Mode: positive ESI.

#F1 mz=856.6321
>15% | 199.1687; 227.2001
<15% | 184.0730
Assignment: Likely CCCCCCCCCCCC(=O)OCCOCCOCCOCCOCCOCCOCCOCCOCCOCCOCCOC(=O)CCCCCCCCC or a close isomer (C44H86O14, [M+NH4]+). Retention 30.2 min.
Possible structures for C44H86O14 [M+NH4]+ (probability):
CCCCCCCCCCCC(=O)OCCOCCOCCOCCOCCOCCOCCOCCOCCOCCOCCOC(=O)CCCCCCCCC (77%)
something else (23%)
Peak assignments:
184.0730: C9H12O4+•
199.1687: C12H23O2+
227.2001: C14H27O2+

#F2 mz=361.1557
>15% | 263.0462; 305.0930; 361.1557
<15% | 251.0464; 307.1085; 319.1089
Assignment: Candidate ion formulas, none certain: C20H26O4P+, score 0.56. If right, neutral C20H25O4P, [M+H]+. Assuming C20H26O4P+: fragments: 319.1089 C17H20O4P+, 307.1085 C16H20O4P+, 305.0930 C16H18O4P+, 263.0462 C13H12O4P+, 251.0464 C12H12O4P+. Neutral losses: C4H8 to 305.0930. Retention 30.2 min.

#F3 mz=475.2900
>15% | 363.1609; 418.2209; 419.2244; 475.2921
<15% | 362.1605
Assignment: Candidate ion formulas, none certain: C24H43O9+, score 0.08. Retention 30.2 min.

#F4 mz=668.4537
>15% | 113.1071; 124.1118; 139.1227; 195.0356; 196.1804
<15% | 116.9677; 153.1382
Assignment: Small ions: 153.1382 C9H17N2+, 139.1227 C8H15N2+, 124.1118 C8H14N+, 113.1071 C6H13N2+. Retention 30.2 min.

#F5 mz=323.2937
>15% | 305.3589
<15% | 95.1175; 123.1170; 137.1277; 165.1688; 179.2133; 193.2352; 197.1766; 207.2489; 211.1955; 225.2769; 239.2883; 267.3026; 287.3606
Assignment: Ion formula C21H39O2+; adduct and structure open. This scan alone may not settle the call. Much of the strong signal is not assigned to this ion. Retention 30.2 min.

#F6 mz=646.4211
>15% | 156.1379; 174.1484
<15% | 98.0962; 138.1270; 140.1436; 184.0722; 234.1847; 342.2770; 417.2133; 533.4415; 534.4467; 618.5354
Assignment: Small ions: 140.1436 C9H18N+, 98.0962 C6H12N+. Retention 30.3 min.

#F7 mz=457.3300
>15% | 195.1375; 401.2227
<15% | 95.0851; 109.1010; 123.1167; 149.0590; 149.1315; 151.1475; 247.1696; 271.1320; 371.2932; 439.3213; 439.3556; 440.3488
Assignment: Ion formula probably C29H45O4+. This scan alone may not settle the call. Retention 30.4 min.
Peak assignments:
95.0851: C7H11+
109.1010: C8H13+
123.1167: C9H15+
149.0590: C9H9O2+
149.1315: C11H17+
151.1475: C11H19+
195.1375: C12H19O2+
247.1696: C16H23O2+
271.1320: C17H19O3+
371.2932: C25H39O2+ (C4H6O2 lost)
439.3213: C29H43O3+ (H2O lost)

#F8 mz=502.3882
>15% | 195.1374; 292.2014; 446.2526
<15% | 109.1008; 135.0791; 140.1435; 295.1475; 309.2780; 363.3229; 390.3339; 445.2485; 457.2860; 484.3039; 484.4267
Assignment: Candidate ion formulas, none certain: C31H52NO4+, score 0.60. Assuming C31H52NO4+: fragments: 390.3339 C25H44NO2+, 363.3229 C24H43O2+, 309.2780 C20H37O2+, 195.1374 C12H19O2+, 140.1435 C9H18N+, 109.1008 C8H13+. Retention 30.6 min.

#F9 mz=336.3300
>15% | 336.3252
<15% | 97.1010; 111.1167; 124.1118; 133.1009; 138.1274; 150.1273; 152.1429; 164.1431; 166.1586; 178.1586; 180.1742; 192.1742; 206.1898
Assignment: Small ions: 133.1009 C10H13+, 124.1118 C8H14N+, 111.1167 C8H15+, 97.1010 C7H13+. Retention 30.6 min.

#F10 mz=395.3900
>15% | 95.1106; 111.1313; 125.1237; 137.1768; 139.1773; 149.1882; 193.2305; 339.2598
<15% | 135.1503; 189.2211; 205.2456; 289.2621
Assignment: Ion formula C26H51O2+; adduct and structure open. This scan alone may not settle the call. Much of the strong signal is not assigned to this ion. Retention 30.8 min.

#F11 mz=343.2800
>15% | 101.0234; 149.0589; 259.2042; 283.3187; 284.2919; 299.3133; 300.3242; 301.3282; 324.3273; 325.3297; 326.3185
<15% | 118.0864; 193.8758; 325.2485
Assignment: Small ions: 118.0864 C5H12NO2+, 101.0234 C4H5O3+. Retention 30.8 min.

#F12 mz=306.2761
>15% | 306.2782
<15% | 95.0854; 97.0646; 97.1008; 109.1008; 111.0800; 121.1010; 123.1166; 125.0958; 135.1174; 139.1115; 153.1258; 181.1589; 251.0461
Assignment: Ion formula probably C20H36NO+. Retention 30.8 min.
Peak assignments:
95.0854: C7H11+
97.0646: C6H9O+
97.1008: C7H13+
109.1008: C8H13+
111.0800: C7H11O+
121.1010: C9H13+
123.1166: C9H15+
125.0958: C8H13O+
135.1174: C10H15+
139.1115: C9H15O+
181.1589: C12H21O+
306.2782: C20H36NO+ precursor

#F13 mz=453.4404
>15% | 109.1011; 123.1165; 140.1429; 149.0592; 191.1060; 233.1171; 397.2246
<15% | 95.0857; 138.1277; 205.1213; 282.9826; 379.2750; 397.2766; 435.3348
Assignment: Small ions: 140.1429 C9H18N+, 138.1277 C9H16N+, 123.1165 C9H15+, 109.1011 C8H13+, 95.0857 C7H11+. Retention 30.9 min.

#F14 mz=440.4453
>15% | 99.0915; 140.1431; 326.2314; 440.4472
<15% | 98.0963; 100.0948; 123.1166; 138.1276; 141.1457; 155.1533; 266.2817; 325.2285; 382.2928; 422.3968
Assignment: Ion formula probably C28H58NO2+. This scan alone may not settle the call. Retention 30.9 min.

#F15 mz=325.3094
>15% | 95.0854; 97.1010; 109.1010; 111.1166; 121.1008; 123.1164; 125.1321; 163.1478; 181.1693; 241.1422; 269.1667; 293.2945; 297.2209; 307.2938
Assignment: Ion C21H41O2+, likely [M+H]+ of C21H40O2; structure open. Retention 31.0 min.
Peak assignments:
95.0854: C7H11+
97.1010: C7H13+
109.1010: C8H13+
111.1166: C8H15+
121.1008: C9H13+
123.1164: C9H15+
125.1321: C9H17+
163.1478: C12H19+

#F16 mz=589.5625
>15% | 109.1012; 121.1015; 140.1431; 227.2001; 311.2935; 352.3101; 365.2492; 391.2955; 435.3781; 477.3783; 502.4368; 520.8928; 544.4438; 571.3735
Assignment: Small ions: 140.1431 C9H18N+, 121.1015 C9H13+, 109.1012 C8H13+. Retention 31.0 min.

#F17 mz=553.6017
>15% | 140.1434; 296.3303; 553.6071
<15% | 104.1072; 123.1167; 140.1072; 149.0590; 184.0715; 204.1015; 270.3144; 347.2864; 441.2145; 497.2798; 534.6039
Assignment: Small ions: 140.1434 C9H18N+, 140.1072 C8H14NO+, 123.1167 C9H15+, 104.1072 C5H14NO+. Possible markers: 104.1072 (choline). Retention 31.1 min.

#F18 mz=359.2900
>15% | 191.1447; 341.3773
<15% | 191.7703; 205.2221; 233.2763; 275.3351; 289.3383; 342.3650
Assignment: Ion formula probably C22H40NaO2+. This ion alone may not settle the call. Retention 31.1 min.

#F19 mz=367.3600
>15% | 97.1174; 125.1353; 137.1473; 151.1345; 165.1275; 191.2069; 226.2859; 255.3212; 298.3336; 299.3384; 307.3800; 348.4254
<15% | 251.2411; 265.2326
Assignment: Small ions: 165.1275 C11H17O+. Retention 31.1 min.

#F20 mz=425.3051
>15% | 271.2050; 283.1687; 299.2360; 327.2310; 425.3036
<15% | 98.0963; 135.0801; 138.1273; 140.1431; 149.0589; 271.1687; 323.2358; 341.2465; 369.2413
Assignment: Neutral losses: C4H8 to 369.2413. Small ions: 140.1431 C9H18N+, 138.1273 C9H16N+, 98.0963 C6H12N+. Retention 31.2 min.

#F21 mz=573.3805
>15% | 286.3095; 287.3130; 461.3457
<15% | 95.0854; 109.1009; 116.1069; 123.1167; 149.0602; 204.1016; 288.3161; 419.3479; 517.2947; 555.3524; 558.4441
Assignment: Small ions: 109.1009 C8H13+, 95.0854 C7H11+. Retention 31.2 min.

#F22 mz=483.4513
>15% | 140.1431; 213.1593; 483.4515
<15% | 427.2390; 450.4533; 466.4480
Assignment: Candidate ion formulas, none certain: C29H59N2O3+, score 0.24. Small ions: 140.1431 C9H18N+. Retention 31.2 min.

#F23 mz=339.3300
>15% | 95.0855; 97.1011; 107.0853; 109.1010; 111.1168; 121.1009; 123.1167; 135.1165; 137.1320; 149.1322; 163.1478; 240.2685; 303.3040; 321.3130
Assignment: Small ions: 137.1320 C10H17+, 135.1165 C10H15+, 123.1167 C9H15+, 121.1009 C9H13+, 111.1168 C8H15+, 109.1010 C8H13+, 107.0853 C8H11+, 97.1011 C7H13+, 95.0855 C7H11+. Retention 31.2 min.

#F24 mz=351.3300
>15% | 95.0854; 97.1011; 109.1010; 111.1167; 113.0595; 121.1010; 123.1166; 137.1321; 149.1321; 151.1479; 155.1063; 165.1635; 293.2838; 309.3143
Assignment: Small ions: 151.1479 C11H19+, 149.1321 C11H17+, 137.1321 C10H17+, 123.1166 C9H15+, 121.1010 C9H13+, 111.1167 C8H15+, 109.1010 C8H13+, 97.1011 C7H13+, 95.0854 C7H11+. Retention 31.3 min.

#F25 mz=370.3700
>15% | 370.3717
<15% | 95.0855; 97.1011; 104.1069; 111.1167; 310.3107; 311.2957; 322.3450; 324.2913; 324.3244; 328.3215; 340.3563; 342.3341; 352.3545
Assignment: Neutral losses: C3H9N to 311.2957. Small ions: 111.1167 C8H15+, 104.1069 C5H14NO+, 97.1011 C7H13+, 95.0855 C7H11+. Possible markers: 104.1069 (choline). Retention 31.3 min.

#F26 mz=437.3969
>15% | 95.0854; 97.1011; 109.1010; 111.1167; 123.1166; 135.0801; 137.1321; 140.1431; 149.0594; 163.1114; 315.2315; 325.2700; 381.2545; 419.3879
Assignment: Ion formula probably C28H53O3+. Retention 31.3 min.
Peak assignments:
95.0854: C7H11+
97.1011: C7H13+
109.1010: C8H13+
111.1167: C8H15+
123.1166: C9H15+
135.0801: C9H11O+
137.1321: C10H17+
163.1114: C11H15O+
419.3879: C28H51O2+ (H2O lost)

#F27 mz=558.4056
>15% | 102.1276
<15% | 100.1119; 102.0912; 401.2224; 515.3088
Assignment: Candidate ion formulas, none certain: C34H57NO3P+, score 0.12. Small ions: 102.1276 C6H16N+, 100.1119 C6H14N+. Retention 31.5 min.

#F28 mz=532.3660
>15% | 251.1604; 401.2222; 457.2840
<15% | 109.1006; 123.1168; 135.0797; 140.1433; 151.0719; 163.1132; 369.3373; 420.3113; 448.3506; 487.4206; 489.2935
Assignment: Small ions: 140.1433 C9H18N+, 123.1168 C9H15+, 109.1006 C8H13+. Retention 31.5 min.

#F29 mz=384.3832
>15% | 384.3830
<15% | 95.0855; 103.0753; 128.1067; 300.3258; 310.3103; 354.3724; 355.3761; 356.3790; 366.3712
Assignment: Ion formula probably C24H50NO2+. Retention 31.7 min.

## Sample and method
Sample origin: Homo sapiens
Acquired on: LTQ Orbitrap Velos
Preparation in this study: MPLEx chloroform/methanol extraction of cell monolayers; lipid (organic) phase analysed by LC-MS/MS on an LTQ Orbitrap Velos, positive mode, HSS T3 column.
Sample metadata: material: primary human airway epithelial cells; treatment: mock infection; method: lipidomics LC-MS/MS positive mode, HSS T3 column, LTQ Orbitrap Velos; time: 12 h
Study: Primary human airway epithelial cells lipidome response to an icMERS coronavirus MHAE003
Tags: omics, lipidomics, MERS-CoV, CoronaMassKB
